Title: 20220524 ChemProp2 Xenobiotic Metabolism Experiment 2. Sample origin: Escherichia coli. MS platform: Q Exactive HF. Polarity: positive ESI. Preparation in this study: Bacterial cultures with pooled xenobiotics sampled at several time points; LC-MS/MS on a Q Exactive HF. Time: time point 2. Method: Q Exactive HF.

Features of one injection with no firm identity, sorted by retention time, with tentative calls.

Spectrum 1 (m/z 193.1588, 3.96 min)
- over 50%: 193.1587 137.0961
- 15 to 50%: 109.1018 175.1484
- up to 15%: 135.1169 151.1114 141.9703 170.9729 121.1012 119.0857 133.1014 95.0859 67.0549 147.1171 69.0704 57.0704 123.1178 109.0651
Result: Precursor loses H2O to 175.1484, C3H6 to 151.1114, C4H8 to 137.0961. Fragments: 137.0961 C9H13O+, 109.1018 C8H13+. C13H21O+; most likely C13H20O as [M+H]+. No structure assigned.
Candidates for C13H20O [M+H]+, with the chance of each: 42% Ionone, CC(=O)C=CC1C(C)=CCCC1(C)C; 4% 3,5,5-trimethyl-6-(2-methylprop-1-enyl)cyclohex-3-en-1-one, CC(C)=CC1C(=O)CC(C)=CC1(C)C; 54% something else

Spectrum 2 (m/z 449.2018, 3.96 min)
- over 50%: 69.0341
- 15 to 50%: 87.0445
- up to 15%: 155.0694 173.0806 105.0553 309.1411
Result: Assigned ions: 155.0694 C8H11O3+, 87.0445 C4H7O2+, 69.0341 C4H5O+. [M+H]+ of C20H32O11, probably CC(O)CC(=O)OC(C)CC(=O)OC(C)CC(=O)OC(C)CC(=O)OC(C)CC(=O)O.
Candidates for C20H32O11 [M+H]+, with the chance of each: 77% CC(O)CC(=O)OC(C)CC(=O)OC(C)CC(=O)OC(C)CC(=O)OC(C)CC(=O)O; 23% something else

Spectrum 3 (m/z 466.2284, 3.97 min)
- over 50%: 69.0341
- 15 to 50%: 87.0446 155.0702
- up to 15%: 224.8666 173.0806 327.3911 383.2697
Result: [M+NH4]+ of C20H32O11; best candidate, uncertain: CC(O)CC(=O)OC(C)CC(=O)OC(C)CC(=O)OC(C)CC(=O)OC(C)CC(=O)O. Class: Carboxylic acids and derivatives.
Candidates for C20H32O11 [M+NH4]+, with the chance of each: 65% CC(O)CC(=O)OC(C)CC(=O)OC(C)CC(=O)OC(C)CC(=O)OC(C)CC(=O)O; 35% something else

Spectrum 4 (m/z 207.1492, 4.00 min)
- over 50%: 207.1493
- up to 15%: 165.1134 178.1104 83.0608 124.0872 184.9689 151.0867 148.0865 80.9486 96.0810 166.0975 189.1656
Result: Precursor loses C4H8 to 151.0867. Fragment formulas: 151.0867 C8H11N2O+, 96.0810 C6H10N+, 83.0608 C4H7N2+. Ion formula probably C12H19N2O+.

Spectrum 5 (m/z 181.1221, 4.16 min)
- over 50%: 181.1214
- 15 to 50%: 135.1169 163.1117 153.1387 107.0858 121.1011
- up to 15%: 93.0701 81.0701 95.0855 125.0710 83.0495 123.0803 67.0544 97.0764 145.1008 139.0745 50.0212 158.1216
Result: Precursor loses H2O to 163.1117, 2 H2O to 145.1008, CH2O2 to 135.1169, C2H4O2 to 121.1011. Fragments: 163.1117 C11H15O+, 135.1169 C10H15+, 121.1011 C9H13+, 107.0858 C8H11+, 93.0701 C7H9+, 81.0701 C6H9+. [M+H]+ of C11H16O2; best candidate, uncertain: Dihydroactinidiolide, CC1(C)CCCC2(C)OC(=O)C=C12.
Candidates for C11H16O2 [M+H]+, with the chance of each: 57% Dihydroactinidiolide, CC1(C)CCCC2(C)OC(=O)C=C12; 3% 2-(3,3-dimethyl-2-bicyclo[2.2.1]heptanylidene)acetic acid, CC1(C)C(=CC(=O)O)C2CCC1C2; 40% something else

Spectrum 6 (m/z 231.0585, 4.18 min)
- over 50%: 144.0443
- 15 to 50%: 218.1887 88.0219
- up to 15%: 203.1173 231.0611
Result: Assigned ions: 144.0443 C9H6NO+, 88.0219 C3H6NS+. [M+H]+ of C12H10N2OS, probably 3-(4,5-dihydro-1,3-thiazole-2-carbonyl)-1H-indole, O=C(C1=NCCS1)c1c[nH]c2ccccc12.
Candidates for C12H10N2OS [M+H]+, with the chance of each: 70% 3-(4,5-dihydro-1,3-thiazole-2-carbonyl)-1H-indole, O=C(C1=NCCS1)c1c[nH]c2ccccc12; 30% something else

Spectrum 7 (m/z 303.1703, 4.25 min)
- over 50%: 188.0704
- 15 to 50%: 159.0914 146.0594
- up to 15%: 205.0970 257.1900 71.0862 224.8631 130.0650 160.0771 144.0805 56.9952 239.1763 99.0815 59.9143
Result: Fragment formulas: 205.0970 C11H13N2O2+, 188.0704 C11H10NO2+, 159.0914 C10H11N2+, 146.0594 C9H8NO+. C17H23N2O3+; most likely C17H22N2O3 as [M+H]+. No structure assigned.
Candidates for C17H22N2O3 [M+H]+, with the chance of each: 9% 2-(hexanoylamino)-3-(1H-indol-3-yl)propanoic acid, CCCCCC(=O)NC(Cc1c[nH]c2ccccc12)C(=O)O (in silico); 8% 3-(1H-indol-3-yl)-2-(3-methylpentanoylamino)propanoic acid, CCC(C)CC(=O)NC(Cc1c[nH]c2ccccc12)C(=O)O; 7% CC(C)C(C)C(=O)NC(Cc1c[nH]c2ccccc12)C(=O)O; 76% something else

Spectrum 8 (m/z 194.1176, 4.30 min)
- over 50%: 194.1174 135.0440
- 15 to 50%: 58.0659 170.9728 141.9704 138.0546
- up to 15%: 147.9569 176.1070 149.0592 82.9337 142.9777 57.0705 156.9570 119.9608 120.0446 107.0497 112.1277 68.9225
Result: Precursor loses C4H8 to 138.0546, C3H9N to 135.0440. C11H16NO2+; most likely C11H15NO2 as [M+H]+. No structure assigned. This scan alone may not settle the call.

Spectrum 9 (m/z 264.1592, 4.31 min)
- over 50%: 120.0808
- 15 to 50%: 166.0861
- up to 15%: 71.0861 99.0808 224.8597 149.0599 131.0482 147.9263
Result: Fragments: 166.0861 C9H12NO2+, 120.0808 C8H10N+. Tentatively 2-(4-methylpentanoylamino)-3-phenylpropanoic acid, CC(C)CCC(=O)NC(Cc1ccccc1)C(=O)O or a related isomer (C15H21NO3, [M+H]+).
Candidates for C15H21NO3 [M+H]+, with the chance of each: 10% Phe-C6:0, CCCCCC(=O)NC(Cc1ccccc1)C(=O)O; 7% 2-(4-methylpentanoylamino)-3-phenylpropanoic acid, CC(C)CCC(=O)NC(Cc1ccccc1)C(=O)O; 83% something else

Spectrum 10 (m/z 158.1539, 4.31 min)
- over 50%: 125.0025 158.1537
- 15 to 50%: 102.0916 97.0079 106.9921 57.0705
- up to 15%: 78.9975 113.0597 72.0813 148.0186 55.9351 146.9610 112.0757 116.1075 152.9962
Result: Precursor loses C4H8 to 102.0916. Main product ions: 102.0916 C5H12NO+, 72.0813 C4H10N+, 57.0705 C4H9+. C9H20NO+; most likely C9H19NO as [M+H]+. No structure assigned.

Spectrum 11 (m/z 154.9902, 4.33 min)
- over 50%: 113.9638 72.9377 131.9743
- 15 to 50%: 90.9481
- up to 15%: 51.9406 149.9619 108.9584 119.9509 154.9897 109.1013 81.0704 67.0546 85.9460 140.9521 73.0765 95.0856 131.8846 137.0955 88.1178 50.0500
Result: Likely inorganic or metal-containing ion.

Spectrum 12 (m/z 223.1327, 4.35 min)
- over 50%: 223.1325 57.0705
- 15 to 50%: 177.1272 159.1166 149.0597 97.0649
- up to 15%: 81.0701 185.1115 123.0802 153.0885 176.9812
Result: Precursor loses CH2O2 to 177.1272, CH2O2 + H2O to 159.1166. C13H19O3+; most likely C13H18O3 as [M+H]+. No structure assigned.

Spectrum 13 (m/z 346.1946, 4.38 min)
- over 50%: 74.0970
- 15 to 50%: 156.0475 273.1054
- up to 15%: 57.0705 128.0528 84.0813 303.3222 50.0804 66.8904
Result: Tentative formulas, best first: C19H28N3OS+, score 0.88. If right, neutral C19H27N3OS, [M+H]+. Assuming C19H28N3OS+: peaks explained: 273.1054 C15H17N2OS+, 156.0475 C7H10NOS+, 74.0970 C4H12N+. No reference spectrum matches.

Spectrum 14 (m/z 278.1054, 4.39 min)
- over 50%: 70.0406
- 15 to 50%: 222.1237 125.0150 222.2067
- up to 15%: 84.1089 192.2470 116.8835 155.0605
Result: Peaks explained: 155.0605 C10H7N2+, 125.0150 C7H6Cl+. C14H17ClN3O+; most likely C14H16ClN3O as [M+H]+. No structure assigned. Class: Benzene and substituted derivatives.

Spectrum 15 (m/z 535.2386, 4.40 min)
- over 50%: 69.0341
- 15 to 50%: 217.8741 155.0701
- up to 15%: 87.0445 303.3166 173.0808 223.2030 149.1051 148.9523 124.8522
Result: Main product ions: 155.0701 C8H11O3+, 87.0445 C4H7O2+, 69.0341 C4H5O+. [M+H]+ of C24H38O13, probably CC(O)CC(=O)OC(C)CC(=O)OC(C)CC(=O)OC(C)CC(=O)OC(C)CC(=O)OC(C)CC(=O)O.
Candidates for C24H38O13 [M+H]+, with the chance of each: 72% CC(O)CC(=O)OC(C)CC(=O)OC(C)CC(=O)OC(C)CC(=O)OC(C)CC(=O)OC(C)CC(=O)O; 28% something else

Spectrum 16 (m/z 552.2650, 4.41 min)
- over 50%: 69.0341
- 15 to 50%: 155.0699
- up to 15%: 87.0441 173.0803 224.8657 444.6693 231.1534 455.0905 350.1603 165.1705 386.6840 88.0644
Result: Fragments: 173.0803 C8H13O4+, 155.0699 C8H11O3+, 87.0441 C4H7O2+, 69.0341 C4H5O+. [M+NH4]+ of C24H38O13, probably CC(O)CC(=O)OC(C)CC(=O)OC(C)CC(=O)OC(C)CC(=O)OC(C)CC(=O)OC(C)CC(=O)O.
Candidates for C24H38O13 [M+NH4]+, with the chance of each: 77% CC(O)CC(=O)OC(C)CC(=O)OC(C)CC(=O)OC(C)CC(=O)OC(C)CC(=O)OC(C)CC(=O)O; 23% something else
